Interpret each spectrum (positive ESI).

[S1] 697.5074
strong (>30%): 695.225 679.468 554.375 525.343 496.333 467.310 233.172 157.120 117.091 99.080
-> Small ions: 117.091 C6H13O2+, 99.080 C6H11O+. RT = 10.6 min

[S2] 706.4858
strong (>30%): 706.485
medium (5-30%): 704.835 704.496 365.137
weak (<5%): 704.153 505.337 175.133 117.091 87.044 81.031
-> Small ions: 117.091 C6H13O2+, 87.044 C4H7O2+. RT = 10.5 min

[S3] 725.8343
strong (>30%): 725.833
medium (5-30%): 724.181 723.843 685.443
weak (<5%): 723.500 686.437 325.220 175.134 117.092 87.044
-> Small ions: 87.044 C4H7O2+. RT = 10.8 min

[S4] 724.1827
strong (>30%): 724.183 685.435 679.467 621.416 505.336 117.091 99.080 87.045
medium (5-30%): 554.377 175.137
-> Small ions: 117.091 C6H13O2+, 99.080 C6H11O+, 87.045 C4H7O2+. RT = 10.8 min

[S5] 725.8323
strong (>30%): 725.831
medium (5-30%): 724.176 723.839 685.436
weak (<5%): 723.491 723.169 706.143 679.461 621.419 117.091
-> Small ions: 117.091 C6H13O2+. RT = 10.8 min

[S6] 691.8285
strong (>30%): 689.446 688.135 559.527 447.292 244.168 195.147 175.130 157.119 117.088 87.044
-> Small ions: 87.044 C4H7O2+. RT = 10.6 min

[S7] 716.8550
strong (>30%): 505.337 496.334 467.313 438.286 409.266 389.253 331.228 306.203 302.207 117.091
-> Small ions: 117.091 C6H13O2+. RT = 11.0 min

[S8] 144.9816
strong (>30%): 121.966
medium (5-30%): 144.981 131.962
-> Likely inorganic or metal-containing ion. (p = 0.80). RT = 11.0 min

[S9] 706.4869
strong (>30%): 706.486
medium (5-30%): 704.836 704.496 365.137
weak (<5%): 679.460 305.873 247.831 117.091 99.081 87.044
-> Small ions: 117.091 C6H13O2+, 87.044 C4H7O2+. RT = 10.5 min

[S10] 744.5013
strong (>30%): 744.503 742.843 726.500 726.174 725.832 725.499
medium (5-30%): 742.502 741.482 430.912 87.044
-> Small ions: 87.044 C4H7O2+. RT = 10.9 min

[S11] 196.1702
strong (>30%): 196.169 [precursor]
medium (5-30%): 156.134 155.142 [C10H19O+] 154.163 137.128 134.088 99.081 [C6H11O+]
weak (<5%): 136.117 109.101 [C8H13+] 95.085 [C7H11+]
-> The ion is C12H22NO+. This scan alone may not settle the call. (p = 0.90). RT = 11.0 min

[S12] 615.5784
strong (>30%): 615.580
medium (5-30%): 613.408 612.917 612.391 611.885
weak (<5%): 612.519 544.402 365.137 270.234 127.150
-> Tentative composition C38H76N2NaO2+. This ion alone may not settle the call. RT = 10.8 min

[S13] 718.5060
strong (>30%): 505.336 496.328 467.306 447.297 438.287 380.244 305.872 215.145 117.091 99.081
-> Small ions: 117.091 C6H13O2+. RT = 10.8 min

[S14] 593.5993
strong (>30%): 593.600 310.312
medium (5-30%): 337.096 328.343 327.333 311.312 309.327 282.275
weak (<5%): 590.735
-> Tentative composition C38H77N2O2+. This scan alone may not settle the call. RT = 10.9 min

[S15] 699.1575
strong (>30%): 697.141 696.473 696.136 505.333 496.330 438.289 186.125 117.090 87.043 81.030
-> Small ions: 87.043 C4H7O2+. RT = 10.5 min

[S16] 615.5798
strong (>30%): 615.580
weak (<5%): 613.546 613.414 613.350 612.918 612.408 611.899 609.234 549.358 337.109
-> Tentative composition C38H76N2NaO2+. This ion alone may not settle the call. RT = 10.8 min

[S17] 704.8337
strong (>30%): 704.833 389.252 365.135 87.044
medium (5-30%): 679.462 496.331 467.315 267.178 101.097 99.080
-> Small ions: 87.044 C4H7O2+. RT = 10.5 min

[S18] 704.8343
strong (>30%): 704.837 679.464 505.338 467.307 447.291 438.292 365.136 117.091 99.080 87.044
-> Small ions: 117.091 C6H13O2+, 99.080 C6H11O+, 87.044 C4H7O2+. RT = 10.5 min

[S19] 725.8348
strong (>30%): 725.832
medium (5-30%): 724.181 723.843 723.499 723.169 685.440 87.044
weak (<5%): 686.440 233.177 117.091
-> Small ions: 117.091 C6H13O2+, 87.044 C4H7O2+. RT = 10.8 min

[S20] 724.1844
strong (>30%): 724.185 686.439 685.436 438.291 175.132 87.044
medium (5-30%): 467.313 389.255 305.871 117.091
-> Small ions: 117.091 C6H13O2+, 87.044 C4H7O2+. RT = 10.8 min

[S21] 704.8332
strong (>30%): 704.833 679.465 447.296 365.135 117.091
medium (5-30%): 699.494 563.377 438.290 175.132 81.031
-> Small ions: 117.091 C6H13O2+. RT = 10.5 min

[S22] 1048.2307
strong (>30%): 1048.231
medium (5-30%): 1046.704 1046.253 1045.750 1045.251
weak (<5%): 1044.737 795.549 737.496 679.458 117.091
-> Small ions: 117.091 C6H13O2+. RT = 10.6 min

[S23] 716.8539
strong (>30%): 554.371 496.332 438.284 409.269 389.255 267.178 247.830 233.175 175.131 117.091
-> Small ions: 117.091 C6H13O2+. RT = 10.9 min

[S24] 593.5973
strong (>30%): 593.598 [precursor] 311.312 310.310 [C20H40NO+]
medium (5-30%): 591.050 328.338 327.335 [C20H43N2O+] 309.328
weak (<5%): 591.373 337.102 297.142
-> [M+H]+ of C38H76N2O2; a weak lead is CCCCCCCCCCCCCCCCCC(=O)NCCNC(=O)CCCCCCCCCCCCCCCCC or something close to it. This scan alone may not settle the call. (p = 0.66). RT = 10.9 min.
Chance of each structure for C38H76N2O2 [M+H]+: CCCCCCCCCCCCCCCCCC(=O)NCCNC(=O)CCCCCCCCCCCCCCCCC (0.66); CC(C)CCCCCCCCCCCCCCC(=O)NCCNC(=O)CCCCCCCCCCCCCCC(C)C (0.06); something else (0.28)

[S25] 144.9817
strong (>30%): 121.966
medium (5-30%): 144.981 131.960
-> Likely inorganic or metal-containing ion. (p = 0.80). RT = 11.0 min

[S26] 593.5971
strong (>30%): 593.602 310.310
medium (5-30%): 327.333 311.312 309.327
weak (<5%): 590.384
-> Tentative formulas, best first: C38H77N2O2+, score 0.10. RT = 10.9 min

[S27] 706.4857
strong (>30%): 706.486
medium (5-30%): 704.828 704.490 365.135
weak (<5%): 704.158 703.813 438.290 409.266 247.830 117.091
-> Small ions: 117.091 C6H13O2+. RT = 10.5 min

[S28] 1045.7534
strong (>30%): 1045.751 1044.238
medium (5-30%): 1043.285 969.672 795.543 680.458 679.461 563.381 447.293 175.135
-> Unassigned. RT = 10.5 min

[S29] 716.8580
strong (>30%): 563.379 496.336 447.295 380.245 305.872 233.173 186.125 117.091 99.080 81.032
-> Small ions: 117.091 C6H13O2+, 99.080 C6H11O+. RT = 10.9 min

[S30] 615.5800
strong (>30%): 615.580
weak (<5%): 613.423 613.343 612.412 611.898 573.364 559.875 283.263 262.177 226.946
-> Tentative composition C38H76N2NaO2+. This ion alone may not settle the call. RT = 10.8 min

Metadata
Species: Homo sapiens
Mass spectrometer: maXis
Preparation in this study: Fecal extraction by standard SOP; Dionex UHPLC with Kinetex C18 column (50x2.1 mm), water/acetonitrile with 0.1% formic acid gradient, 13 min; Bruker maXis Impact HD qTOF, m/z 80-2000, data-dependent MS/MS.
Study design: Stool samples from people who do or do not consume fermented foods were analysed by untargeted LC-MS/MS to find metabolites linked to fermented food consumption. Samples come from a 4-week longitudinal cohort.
Material: feces
Study: Danone fermentation study
Tags: fecal, fermentation, fermented foods
Repository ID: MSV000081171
